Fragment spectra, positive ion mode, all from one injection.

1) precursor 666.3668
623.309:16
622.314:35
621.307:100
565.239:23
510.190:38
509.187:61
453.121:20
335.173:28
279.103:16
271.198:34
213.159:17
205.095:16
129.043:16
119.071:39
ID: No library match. No formula scored well. Mass differences fit C2H7N to 621.307. Low-mass fragments fit 119.071 C5H11O3+. Observed at 440 s.

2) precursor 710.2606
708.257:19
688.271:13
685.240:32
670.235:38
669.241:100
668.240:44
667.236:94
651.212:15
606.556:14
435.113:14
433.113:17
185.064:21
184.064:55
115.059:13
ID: C29H41N11NaO5S2+; most likely C29H41N11O5S2 as [M+Na]+. No structure assigned. Observed at 417 s.
Structure candidates for C29H41N11O5S2 [M+Na]+, most likely first: NC(=O)C1CSSCC(NC(=O)CCN=C(N)N)C(=O)NC(CCCN=C(N)N)C(=O)NC(Cc2ccc3ccccc3c2)C(=O)N1 (0.38) | not listed (0.62)
Peaks: 651.212 = C28H36N8NaO5S2+ (loss of CH5N3) | 667.236 = C28H38N9NaO5S2+•

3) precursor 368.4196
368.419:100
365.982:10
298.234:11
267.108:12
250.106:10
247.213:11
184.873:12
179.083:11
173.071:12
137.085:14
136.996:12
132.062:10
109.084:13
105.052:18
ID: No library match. No formula scored well. Observed at 421 s.

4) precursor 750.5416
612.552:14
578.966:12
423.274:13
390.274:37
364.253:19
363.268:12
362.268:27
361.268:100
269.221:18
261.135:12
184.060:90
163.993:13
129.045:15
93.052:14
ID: Best ion formula, uncertain: C43H77NO7P+. Observed at 379 s.

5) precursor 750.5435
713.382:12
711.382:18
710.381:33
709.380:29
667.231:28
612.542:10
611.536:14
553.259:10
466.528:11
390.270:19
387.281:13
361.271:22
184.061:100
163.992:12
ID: C43H77NO7P+; most likely C43H78NO8P as [M+H-H2O]+. No structure assigned. Class: Glycerophospholipids. Observed at 409 s.
Peaks: 361.271 = C23H37O3+ | 611.536 = C41H71O3+ (loss of C2H6NO4P)

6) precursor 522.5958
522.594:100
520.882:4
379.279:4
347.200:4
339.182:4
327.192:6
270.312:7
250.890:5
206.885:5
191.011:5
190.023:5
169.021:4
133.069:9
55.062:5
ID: Best ion formula, uncertain: C36H76N+. Observed at 385 s.

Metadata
Species: Homo sapiens
MS platform: maXis
Study design: Cross-sectional and some longitudinal sputum samples from adult patients were profiled by untargeted LC-MS/MS to relate sputum metabolome to disease severity and microbiome. Samples were extracted with ethyl acetate/methanol and with ethanol.
Sample: material: mouth rinse; method: C18 reversed-phase, positive ESI, maXis qTOF
Study: Cross Sectional CF Sputum Samples
Repository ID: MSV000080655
